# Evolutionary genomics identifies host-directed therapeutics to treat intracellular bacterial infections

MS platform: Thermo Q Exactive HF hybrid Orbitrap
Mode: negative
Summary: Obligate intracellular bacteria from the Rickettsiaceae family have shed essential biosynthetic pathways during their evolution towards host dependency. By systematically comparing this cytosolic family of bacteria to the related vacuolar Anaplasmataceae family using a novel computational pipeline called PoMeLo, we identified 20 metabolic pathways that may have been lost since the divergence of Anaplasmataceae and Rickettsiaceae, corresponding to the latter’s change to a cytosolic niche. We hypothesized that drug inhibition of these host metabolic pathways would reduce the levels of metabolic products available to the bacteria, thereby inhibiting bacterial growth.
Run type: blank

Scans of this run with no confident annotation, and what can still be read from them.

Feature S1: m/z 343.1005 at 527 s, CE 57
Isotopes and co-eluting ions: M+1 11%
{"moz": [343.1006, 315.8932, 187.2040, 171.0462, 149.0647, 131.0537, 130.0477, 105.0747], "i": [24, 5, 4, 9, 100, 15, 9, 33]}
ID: Candidate ion formulas, none certain: C19H19O4S-, score 0.24.

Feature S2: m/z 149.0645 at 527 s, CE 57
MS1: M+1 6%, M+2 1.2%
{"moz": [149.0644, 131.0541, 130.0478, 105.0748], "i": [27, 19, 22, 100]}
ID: Candidate ion formulas, none certain: C6H13O2S-, score 0.43. Mass differences fit H2O to 131.0541, CO2 to 105.0748.

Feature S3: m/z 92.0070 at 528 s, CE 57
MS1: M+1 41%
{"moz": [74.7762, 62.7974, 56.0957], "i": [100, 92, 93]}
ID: Best ion formula, uncertain: C2H3O4-. What was isolated is the M+1 isotope of that ion.

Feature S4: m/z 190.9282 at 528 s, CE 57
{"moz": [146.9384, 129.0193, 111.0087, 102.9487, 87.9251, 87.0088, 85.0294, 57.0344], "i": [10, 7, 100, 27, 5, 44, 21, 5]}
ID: Likely inorganic or metal-containing ion. Estimated probability 0.80. The spectrum may be mixed.

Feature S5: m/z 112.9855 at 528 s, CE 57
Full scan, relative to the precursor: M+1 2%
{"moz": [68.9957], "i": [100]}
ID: [M-H]- of C2HF3O2; best candidate, uncertain: Trifluoroacetic acid, O=C(O)C(F)(F)F. Likely class: Carboxylic acids and derivatives. A better scan would help confirm this. Estimated probability 0.54.
Assigned peaks: 68.9957 CF3-
Ranked candidates for C2HF3O2 [M-H]-: Trifluoroacetic acid, O=C(O)C(F)(F)F: 0.54 | 2,2-difluoro-2-hydroxyacetyl fluoride, O=C(F)C(O)(F)F: 0.09 | 3,3,4-trifluorodioxetane, FC1OOC1(F)F: 0.04 | other: 0.33

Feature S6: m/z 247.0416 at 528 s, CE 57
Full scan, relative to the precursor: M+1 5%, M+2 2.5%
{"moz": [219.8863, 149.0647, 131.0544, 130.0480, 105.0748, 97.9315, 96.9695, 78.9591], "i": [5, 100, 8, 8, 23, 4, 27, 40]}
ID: Candidate ion formulas, none certain: C6H16O6PS-, score 0.19. Mass differences fit H3PO4 to 149.0647.

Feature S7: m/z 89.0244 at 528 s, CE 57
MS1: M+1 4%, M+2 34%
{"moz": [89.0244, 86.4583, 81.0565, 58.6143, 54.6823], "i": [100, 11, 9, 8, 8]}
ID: Best ion formula, uncertain: C3H5O3-. A better scan would help confirm this.

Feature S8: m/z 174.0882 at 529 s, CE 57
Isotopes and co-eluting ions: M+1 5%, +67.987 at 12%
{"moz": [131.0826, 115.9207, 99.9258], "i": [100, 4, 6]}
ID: [M-H]- of C6H13N3O3, probably Citrulline, NC(=O)NCCCC(N)C(=O)O. Likely class: Carboxylic acids and derivatives. Estimated probability 0.88.
Assigned peaks: 131.0826 C5H11N2O2-
Ranked candidates for C6H13N3O3 [M-H]-: Citrulline, NC(=O)NCCCC(N)C(=O)O: 0.88 | other: 0.12

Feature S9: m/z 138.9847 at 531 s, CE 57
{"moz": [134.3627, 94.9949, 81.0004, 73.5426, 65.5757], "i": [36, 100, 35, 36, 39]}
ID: Ion formula C3HF2O4-; adduct and structure open. A better scan would help confirm this. Some main peaks are unassigned, so the spectrum may be mixed.

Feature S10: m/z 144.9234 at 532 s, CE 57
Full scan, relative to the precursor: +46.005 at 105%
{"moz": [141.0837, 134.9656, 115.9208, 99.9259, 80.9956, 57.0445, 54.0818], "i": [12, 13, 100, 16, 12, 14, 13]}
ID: Likely inorganic or metal-containing ion. Estimated probability 0.80.

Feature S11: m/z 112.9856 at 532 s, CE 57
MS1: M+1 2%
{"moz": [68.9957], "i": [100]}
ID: [M-H]- of C2HF3O2; best candidate, uncertain: Trifluoroacetic acid, O=C(O)C(F)(F)F. Likely class: Carboxylic acids and derivatives. Estimated probability 0.60.
Assigned peaks: 68.9957 CF3-
Ranked candidates for C2HF3O2 [M-H]-: Trifluoroacetic acid, O=C(O)C(F)(F)F: 0.60 | 2,2-difluoro-2-hydroxyacetyl fluoride, O=C(F)C(O)(F)F: 0.10 | 3,3,4-trifluorodioxetane, FC1OOC1(F)F: 0.04 | other: 0.26

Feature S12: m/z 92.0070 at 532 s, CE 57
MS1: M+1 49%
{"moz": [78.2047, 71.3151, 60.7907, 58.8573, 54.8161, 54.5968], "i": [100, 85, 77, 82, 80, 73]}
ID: Best ion formula, uncertain: C2H3O4-. What was isolated is the M+1 isotope of that ion.

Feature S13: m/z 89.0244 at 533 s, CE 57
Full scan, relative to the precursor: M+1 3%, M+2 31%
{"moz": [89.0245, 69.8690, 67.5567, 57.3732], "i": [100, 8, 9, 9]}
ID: Best ion formula, uncertain: C3H5O3-. A better scan would help confirm this.

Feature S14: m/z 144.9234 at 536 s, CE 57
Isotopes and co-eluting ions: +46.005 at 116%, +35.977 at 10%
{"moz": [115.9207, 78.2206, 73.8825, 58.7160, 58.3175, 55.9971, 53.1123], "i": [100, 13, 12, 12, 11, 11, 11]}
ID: Likely inorganic or metal-containing ion. A better scan would help confirm this. Estimated probability 0.78.

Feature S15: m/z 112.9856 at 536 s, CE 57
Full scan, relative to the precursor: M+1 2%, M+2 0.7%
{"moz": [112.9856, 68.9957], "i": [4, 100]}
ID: [M-H]- of C2HF3O2; best candidate, uncertain: Trifluoroacetic acid, O=C(O)C(F)(F)F. Likely class: Carboxylic acids and derivatives. A better scan would help confirm this. Estimated probability 0.54.
Assigned peaks: 68.9957 CF3- | 112.9856 precursor
Ranked candidates for C2HF3O2 [M-H]-: Trifluoroacetic acid, O=C(O)C(F)(F)F: 0.54 | 2,2-difluoro-2-hydroxyacetyl fluoride, O=C(F)C(O)(F)F: 0.10 | 3,3,4-trifluorodioxetane, FC1OOC1(F)F: 0.04 | other: 0.32

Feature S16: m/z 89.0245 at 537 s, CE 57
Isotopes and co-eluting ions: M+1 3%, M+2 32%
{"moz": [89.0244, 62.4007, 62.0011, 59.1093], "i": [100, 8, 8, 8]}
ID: Best ion formula, uncertain: C3H5O3-. A better scan would help confirm this.
